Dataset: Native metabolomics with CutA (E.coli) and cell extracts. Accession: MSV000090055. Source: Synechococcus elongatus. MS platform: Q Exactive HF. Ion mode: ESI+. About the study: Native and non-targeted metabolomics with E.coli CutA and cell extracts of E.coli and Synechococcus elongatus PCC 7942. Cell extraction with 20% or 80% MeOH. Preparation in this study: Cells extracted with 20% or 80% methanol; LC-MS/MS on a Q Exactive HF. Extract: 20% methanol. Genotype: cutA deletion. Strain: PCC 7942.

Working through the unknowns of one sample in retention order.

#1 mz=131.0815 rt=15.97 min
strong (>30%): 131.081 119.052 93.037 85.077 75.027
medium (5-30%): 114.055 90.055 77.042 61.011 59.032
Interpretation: Ion formula C5H11N2O2+; adduct and structure open. A better scan would help confirm this. Some main peaks are unassigned, so the spectrum may be mixed.

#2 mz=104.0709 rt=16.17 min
strong (>30%): 56.050 [C3H6N+ loss of CH4O2]
medium (5-30%): 104.071 [C4H10NO2+ (precursor)] 94.900 91.121 87.032 74.061 [C3H8NO+ loss of CH2O] 60.021 59.037 58.066 [C3H8N+ loss of CH2O2] 57.034 [C3H5O+ loss of CH5NO]
Interpretation: C4H10NO2+; most likely C4H9NO2 as [M+H]+. No structure assigned.

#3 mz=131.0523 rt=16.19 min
strong (>30%): 119.052 93.037 [C3H9OS+ loss of C3H2] 75.027 [C3H7S+ loss of C3H4O]
medium (5-30%): 131.052 [C6H11OS+ (precursor)] 95.016 79.022 [C2H7OS+ loss of C4H4] 77.042 [C3H9S+ loss of C3H2O] 61.011 [C2H5S+ loss of C4H6O] 59.032
weak (<5%): 116.053
Interpretation: Ion formula probably C6H11OS+.

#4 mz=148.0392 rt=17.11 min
strong (>30%): 148.039 [C8H6NO2+ (precursor)] 130.029 91.058
medium (5-30%): 120.044 [C7H6NO+ loss of CO] 92.057 92.050 [C6H6N+ loss of C2O2] 74.051 74.047 73.047
weak (<5%): 95.049
Interpretation: Ion formula probably C8H6NO2+. The call may need more than this one scan.
Possible structures for C8H5NO2 [M+H]+ (probability): Phthalimide, O=C1N=C(O)c2ccccc21 29%; Isatin, O=C1C(O)=Nc2ccccc21 4%; other 67%

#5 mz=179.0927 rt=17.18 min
strong (>30%): 161.096 137.082 [C6H9N4+ loss of C2H2O] 59.050 [C3H7O+]
medium (5-30%): 164.041 121.065 119.086 95.067 95.061 [C5H7N2+ loss of C3H4N2O] 86.964 63.053
Interpretation: C8H11N4O+; most likely C8H10N4O as [M+H]+. No structure assigned. A better scan would help confirm this.

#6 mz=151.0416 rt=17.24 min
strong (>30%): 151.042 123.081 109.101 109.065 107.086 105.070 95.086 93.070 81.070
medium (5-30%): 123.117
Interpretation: Unassigned.

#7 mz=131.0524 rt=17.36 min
strong (>30%): 119.052 93.037 [C3H9OS+ loss of C3H2] 75.027 [C3H7S+ loss of C3H4O]
medium (5-30%): 131.052 [C6H11OS+ (precursor)] 116.053 79.021 [C2H7OS+ loss of C4H4] 77.042 [C3H9S+ loss of C3H2O] 61.011 [C2H5S+ loss of C4H6O] 59.032
weak (<5%): 95.016
Interpretation: Ion formula probably C6H11OS+.

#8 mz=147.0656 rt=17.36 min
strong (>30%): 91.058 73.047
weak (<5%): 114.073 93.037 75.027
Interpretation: Ion formula C6H11O4+; adduct and structure open. This ion alone may not settle the call. Some main peaks are unassigned, so the spectrum may be mixed.

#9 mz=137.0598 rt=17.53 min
strong (>30%): 105.034 [C7H5O+ loss of CH4O] 95.086 95.050 [C6H7O+ loss of C2H2O] 93.070 [C7H9+ loss of CO2] 91.055 [C7H7+ loss of CH2O2] 81.070 [C6H9+ loss of C2O2]
medium (5-30%): 137.060 [C8H9O2+ (precursor)] 67.055 [C5H7+ loss of C3H2O2] 57.070 53.039 [C4H5+ loss of C4H4O2]
Interpretation: C8H9O2+; most likely C8H8O2 as [M+H]+. No structure assigned. Class: Benzene and substituted derivatives.
Possible structures for C8H8O2 [M+H]+ (probability): Methyl benzoate, COC(=O)c1ccccc1 32%; other 68%

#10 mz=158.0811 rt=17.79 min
strong (>30%): 158.081 [C7H12NO3+ (precursor)] 116.071 [C5H10NO2+ loss of C2H2O] 60.045 [C2H6NO+ loss of C5H6O2] 57.034 [C3H5O+]
medium (5-30%): 117.055 [C5H9O3+ loss of C2H3N] 113.060 [C6H9O2+ loss of CH3NO] 84.045 [C4H6NO+ loss of C3H6O2] 75.045 [C3H7O2+ loss of C4H5NO] 74.061 [C3H8NO+ loss of C4H4O2] 72.081 [C4H10N+ loss of C3H2O3]
Interpretation: C7H12NO3+; most likely C7H11NO3 as [M+H]+. No structure assigned.
Possible structures for C7H11NO3 [M+H]+ (probability): N,N-diacetylpropanamide, CCC(=O)N(C(C)=O)C(C)=O 49%; other 51%

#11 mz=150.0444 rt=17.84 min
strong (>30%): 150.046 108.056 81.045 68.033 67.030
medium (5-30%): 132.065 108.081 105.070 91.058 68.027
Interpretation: By mass alone: 81.045 C4H5N2+.

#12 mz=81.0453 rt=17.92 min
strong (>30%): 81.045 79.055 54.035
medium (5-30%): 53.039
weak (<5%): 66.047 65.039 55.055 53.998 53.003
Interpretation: Losses from the precursor: HCN to 54.035.

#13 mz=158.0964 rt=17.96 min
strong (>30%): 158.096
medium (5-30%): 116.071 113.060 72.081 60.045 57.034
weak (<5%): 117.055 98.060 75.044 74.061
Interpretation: Ion formula C11H12N+; adduct and structure open. Possibly formed in the source.

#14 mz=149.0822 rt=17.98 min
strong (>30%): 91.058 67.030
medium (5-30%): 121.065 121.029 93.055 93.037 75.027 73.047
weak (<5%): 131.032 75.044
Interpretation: Ion formula probably C7H9N4+.

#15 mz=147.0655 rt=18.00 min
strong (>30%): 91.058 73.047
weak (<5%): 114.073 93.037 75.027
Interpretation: Ion formula probably C6H11O4+. This ion alone may not settle the call. Some main peaks are unassigned, so the spectrum may be mixed.
